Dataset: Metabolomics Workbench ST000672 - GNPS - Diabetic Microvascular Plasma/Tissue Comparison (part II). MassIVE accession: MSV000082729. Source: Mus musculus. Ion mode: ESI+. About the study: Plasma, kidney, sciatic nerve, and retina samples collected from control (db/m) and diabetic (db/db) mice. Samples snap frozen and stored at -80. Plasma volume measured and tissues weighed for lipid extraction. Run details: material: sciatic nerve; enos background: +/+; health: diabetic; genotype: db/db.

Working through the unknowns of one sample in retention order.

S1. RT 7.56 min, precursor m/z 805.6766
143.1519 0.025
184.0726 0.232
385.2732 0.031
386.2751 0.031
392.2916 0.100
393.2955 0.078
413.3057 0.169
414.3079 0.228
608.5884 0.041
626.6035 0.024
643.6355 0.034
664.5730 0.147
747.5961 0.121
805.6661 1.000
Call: Ion formula probably C45H94N2O7P+. A better scan would help confirm this. Confidence 0.67.
Fragment ions: 184.0726 = C5H15NO4P+; 392.2916 = C20H43NO4P+; 413.3057 = C27H41O3+

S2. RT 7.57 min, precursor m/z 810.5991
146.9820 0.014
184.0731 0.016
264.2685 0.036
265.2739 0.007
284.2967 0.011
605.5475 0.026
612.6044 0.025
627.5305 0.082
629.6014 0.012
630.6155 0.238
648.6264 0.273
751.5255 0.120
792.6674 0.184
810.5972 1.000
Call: A weak lead: PC 36:1, C44H86NO8P, [M+Na]+. This ion alone may not settle the call. Confidence 0.66.
Fragment ions: 146.9820 = C2H5NaO4P+; 264.2685 = C18H34N+; 612.6044 = C40H79NNaO+; 629.6014 = C39H82O3P+; 751.5255 = C41H77NaO8P+ (C3H9N lost); 810.5972 = precursor

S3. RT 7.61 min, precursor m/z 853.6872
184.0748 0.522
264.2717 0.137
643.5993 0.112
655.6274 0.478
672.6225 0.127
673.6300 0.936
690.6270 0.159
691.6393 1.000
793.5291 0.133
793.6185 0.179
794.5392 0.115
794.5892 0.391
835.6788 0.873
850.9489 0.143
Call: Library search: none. No confident formula. Neutral losses: H2O to 835.6788, C6H10O5 to 691.6393.

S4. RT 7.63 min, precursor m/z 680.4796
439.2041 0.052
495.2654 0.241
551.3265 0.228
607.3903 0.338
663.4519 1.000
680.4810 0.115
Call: [M+NH4]+ of C42H63O4P; probably Tris(2,4-di-tert-butylphenyl)phosphate, CC(C)(C)c1ccc(OP(=O)(Oc2ccc(C(C)(C)C)cc2C(C)(C)C)Oc2ccc(C(C)(C)C)cc2C(C)(C)C)c(C(C)(C)C)c1 or a near isomer. Likely class: Organic phosphoric acids and derivatives. Confidence 0.78.
Ranked candidates for C42H63O4P [M+NH4]+: Tris(2,4-di-tert-butylphenyl)phosphate, CC(C)(C)c1ccc(OP(=O)(Oc2ccc(C(C)(C)C)cc2C(C)(C)C)Oc2ccc(C(C)(C)C)cc2C(C)(C)C)c(C(C)(C)C)c1 (0.36); tris(3,5-ditert-butylphenyl) phosphate, CC(C)(C)c1cc(OP(=O)(Oc2cc(C(C)(C)C)cc(C(C)(C)C)c2)Oc2cc(C(C)(C)C)cc(C(C)(C)C)c2)cc(C(C)(C)C)c1 (0.04); none of these (0.60)
Fragment ions: 439.2041 = C26H32O4P+; 495.2654 = C30H40O4P+; 551.3265 = C34H48O4P+; 607.3903 = C38H56O4P+ (C4H11N lost); 663.4519 = C42H64O4P+ (NH3 lost); 680.4810 = precursor

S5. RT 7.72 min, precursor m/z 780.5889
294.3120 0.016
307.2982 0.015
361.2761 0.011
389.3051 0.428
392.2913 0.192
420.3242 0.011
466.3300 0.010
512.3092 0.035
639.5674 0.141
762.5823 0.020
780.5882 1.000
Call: A weak lead: PE O-40:5, C45H82NO7P, [M+H]+. Confidence 0.52.
Fragment ions: 389.3051 = C25H41O3+; 392.2913 = C20H43NO4P+; 762.5823 = C45H81NO6P+ (H2O lost); 780.5882 = precursor

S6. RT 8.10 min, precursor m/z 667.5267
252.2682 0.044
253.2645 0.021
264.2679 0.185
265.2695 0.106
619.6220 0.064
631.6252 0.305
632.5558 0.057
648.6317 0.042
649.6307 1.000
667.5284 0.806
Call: The ion is C41H72NaO5+. This ion alone may not settle the call. Some main peaks are unassigned, so the spectrum may be mixed.

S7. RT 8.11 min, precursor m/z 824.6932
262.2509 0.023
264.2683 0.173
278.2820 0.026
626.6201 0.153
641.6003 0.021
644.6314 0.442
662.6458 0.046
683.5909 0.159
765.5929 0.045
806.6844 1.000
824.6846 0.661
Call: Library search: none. No confident formula. Neutral losses: H2O to 806.6844, C6H12O6 to 644.6314.

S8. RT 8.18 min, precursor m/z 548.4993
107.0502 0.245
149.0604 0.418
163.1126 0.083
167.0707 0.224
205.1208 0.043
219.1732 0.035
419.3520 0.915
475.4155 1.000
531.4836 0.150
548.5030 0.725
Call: [M+NH4]+ of C35H62O3; probably Irganox 1076, CCCCCCCCCCCCCCCCCCOC(=O)CCc1cc(C(C)(C)C)c(O)c(C(C)(C)C)c1 or a near isomer. Likely class: Fatty Acyls. Confidence 0.87.
Ranked candidates for C35H62O3 [M+NH4]+: Irganox 1076, CCCCCCCCCCCCCCCCCCOC(=O)CCc1cc(C(C)(C)C)c(O)c(C(C)(C)C)c1 (0.39); octadecyl 3-(2,3-ditert-butyl-4-hydroxyphenyl)propanoate, CCCCCCCCCCCCCCCCCCOC(=O)CCc1ccc(O)c(C(C)(C)C)c1C(C)(C)C (0.03); none of these (0.58)
Fragment ions: 107.0502 = C7H7O+; 149.0604 = C9H9O2+; 163.1126 = C11H15O+; 167.0707 = C9H11O3+; 419.3520 = C27H47O3+; 475.4155 = C31H55O3+ (C4H11N lost); 548.5030 = precursor
